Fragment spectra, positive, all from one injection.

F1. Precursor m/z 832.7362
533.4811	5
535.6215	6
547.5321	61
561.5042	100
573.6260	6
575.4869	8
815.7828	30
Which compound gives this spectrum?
Tentative composition C52H98NO6+. RT = 1630 s

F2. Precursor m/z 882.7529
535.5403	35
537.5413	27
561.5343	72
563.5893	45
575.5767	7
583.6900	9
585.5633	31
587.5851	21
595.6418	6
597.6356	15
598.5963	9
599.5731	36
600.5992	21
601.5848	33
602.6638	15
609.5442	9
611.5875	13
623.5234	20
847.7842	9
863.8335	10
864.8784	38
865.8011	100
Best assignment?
Tentative composition C56H100NO6+. RT = 1628 s

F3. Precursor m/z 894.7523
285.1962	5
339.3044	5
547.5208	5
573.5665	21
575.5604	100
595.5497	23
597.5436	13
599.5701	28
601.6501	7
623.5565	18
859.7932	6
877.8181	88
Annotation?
Tentative composition C57H100NO6+. RT = 1617 s

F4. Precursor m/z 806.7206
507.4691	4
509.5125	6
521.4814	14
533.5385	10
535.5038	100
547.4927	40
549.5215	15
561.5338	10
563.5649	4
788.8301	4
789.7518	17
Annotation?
Ion formula C50H96NO6+; adduct and structure open. A better scan would help confirm this. RT = 1628 s

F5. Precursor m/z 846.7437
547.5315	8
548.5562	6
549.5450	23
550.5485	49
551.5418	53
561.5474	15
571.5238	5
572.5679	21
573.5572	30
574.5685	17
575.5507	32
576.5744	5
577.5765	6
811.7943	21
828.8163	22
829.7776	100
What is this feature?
Tentative composition C53H98NO6+. What was isolated is the M+2 isotope of that ion. RT = 1628 s

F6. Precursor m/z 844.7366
545.5179	14
547.5423	62	C37H71O2+
549.5132	10
561.5457	10
571.5945	15
573.5602	100	C39H73O2+
575.5329	17
599.5819	20
809.7914	11
826.9404	6
827.7982	100
Identity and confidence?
Ion C53H98NO6+, likely [M+NH4]+ of C53H94O6; structure open. (p = 0.71). RT = 1622 s

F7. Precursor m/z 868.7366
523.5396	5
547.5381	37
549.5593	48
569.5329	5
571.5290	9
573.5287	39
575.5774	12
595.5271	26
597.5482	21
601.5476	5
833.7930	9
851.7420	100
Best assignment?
Tentative composition C55H98NO6+. RT = 1613 s

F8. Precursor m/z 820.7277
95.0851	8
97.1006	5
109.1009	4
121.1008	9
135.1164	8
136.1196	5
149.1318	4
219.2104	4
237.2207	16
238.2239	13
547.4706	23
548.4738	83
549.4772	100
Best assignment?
Small ions: 135.1164 C10H15+, 121.1008 C9H13+, 97.1006 C7H13+, 95.0851 C7H11+. No confident formula. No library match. RT = 1616 s

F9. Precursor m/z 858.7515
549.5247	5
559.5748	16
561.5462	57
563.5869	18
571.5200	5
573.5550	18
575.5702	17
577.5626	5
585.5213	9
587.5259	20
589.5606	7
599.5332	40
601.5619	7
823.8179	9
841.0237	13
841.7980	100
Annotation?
Ion formula C54H100NO6+; adduct and structure open. A better scan would help confirm this. Some main peaks are unassigned, so the spectrum may be mixed. RT = 1637 s

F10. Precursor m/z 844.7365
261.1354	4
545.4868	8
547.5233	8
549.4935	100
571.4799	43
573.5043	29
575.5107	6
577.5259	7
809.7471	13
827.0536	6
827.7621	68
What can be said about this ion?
Ion formula C53H98NO6+; adduct and structure open. RT = 1632 s

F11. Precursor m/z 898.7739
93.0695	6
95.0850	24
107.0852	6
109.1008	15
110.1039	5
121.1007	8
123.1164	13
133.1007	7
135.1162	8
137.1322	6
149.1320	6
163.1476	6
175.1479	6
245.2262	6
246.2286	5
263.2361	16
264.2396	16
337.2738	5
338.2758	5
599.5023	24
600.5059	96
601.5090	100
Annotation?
Ion formula C57H102NO6+; adduct and structure open. What was isolated is the M+2 isotope of that ion. RT = 1625 s

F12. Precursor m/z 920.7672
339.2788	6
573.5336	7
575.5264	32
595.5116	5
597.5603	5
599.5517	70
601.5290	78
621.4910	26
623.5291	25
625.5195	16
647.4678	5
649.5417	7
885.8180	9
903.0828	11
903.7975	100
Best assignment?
Ion formula C59H102NO6+; adduct and structure open. RT = 1626 s

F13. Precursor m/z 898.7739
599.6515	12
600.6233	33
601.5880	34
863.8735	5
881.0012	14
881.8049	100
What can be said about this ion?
Tentative composition C57H102NO6+. What was isolated is the M+2 isotope of that ion. RT = 1625 s

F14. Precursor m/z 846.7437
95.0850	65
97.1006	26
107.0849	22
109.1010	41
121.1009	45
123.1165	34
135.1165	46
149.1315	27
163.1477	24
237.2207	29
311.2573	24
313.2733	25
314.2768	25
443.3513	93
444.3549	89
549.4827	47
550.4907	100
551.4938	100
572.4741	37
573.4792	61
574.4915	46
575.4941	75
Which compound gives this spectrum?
Tentative composition C53H98NO6+. What was isolated is the M+2 isotope of that ion. RT = 1628 s

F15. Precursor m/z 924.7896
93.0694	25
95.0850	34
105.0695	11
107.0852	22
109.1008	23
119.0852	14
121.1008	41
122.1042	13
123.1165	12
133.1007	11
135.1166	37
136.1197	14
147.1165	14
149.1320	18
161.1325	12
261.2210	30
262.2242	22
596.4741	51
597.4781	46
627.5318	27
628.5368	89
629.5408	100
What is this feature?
Ion formula C59H104NO6+; adduct and structure open. Likely class: Glycerolipids. What was isolated is the M+2 isotope of that ion. (p = 0.94). RT = 1635 s

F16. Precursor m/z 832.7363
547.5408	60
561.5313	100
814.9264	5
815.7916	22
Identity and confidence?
Tentative composition C52H98NO6+. A better scan would help confirm this. RT = 1621 s

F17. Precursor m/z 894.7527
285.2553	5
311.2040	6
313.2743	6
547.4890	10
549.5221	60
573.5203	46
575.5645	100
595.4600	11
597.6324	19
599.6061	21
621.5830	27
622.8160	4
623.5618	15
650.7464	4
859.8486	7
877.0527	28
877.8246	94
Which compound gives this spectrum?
Tentative composition C57H100NO6+. RT = 1626 s

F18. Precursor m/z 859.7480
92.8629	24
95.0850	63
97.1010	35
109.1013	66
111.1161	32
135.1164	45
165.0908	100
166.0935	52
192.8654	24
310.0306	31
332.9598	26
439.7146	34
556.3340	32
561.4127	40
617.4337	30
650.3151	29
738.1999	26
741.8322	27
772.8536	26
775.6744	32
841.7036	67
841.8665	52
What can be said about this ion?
Tentative composition C53H99N2O6+. Another ion of the same compound would help confirm this. RT = 1617 s

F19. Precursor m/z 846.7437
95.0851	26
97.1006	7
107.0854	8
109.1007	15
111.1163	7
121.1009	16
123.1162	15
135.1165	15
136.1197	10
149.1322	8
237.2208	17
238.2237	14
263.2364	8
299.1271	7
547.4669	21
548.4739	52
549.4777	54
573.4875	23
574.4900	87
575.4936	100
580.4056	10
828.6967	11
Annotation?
Ion formula C53H98NO6+; adduct and structure open. What was isolated is the M+2 isotope of that ion. RT = 1619 s

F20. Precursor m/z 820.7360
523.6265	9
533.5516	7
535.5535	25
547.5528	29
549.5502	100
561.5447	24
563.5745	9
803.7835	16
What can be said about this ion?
Ion formula C51H98NO6+; adduct and structure open. A better scan would help confirm this. RT = 1636 s

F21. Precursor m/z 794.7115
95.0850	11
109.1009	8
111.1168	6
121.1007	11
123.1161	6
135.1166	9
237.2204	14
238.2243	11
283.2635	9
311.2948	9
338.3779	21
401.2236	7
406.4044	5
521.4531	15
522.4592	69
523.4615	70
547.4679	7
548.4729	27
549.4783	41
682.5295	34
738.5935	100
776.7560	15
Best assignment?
Tentative composition C49H94NO6+. What was isolated is the M+2 isotope of that ion. RT = 1611 s

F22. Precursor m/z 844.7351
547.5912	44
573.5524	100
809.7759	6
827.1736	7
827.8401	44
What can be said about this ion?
Tentative composition C53H98NO6+. A better scan would help confirm this. RT = 1613 s

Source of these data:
Source given for the study: soil microbial community
Instrument: LTQ Orbitrap Velos Pro
Treatment: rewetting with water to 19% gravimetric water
Time: 180 min after wet-up
Material: arid grassland soil
Method: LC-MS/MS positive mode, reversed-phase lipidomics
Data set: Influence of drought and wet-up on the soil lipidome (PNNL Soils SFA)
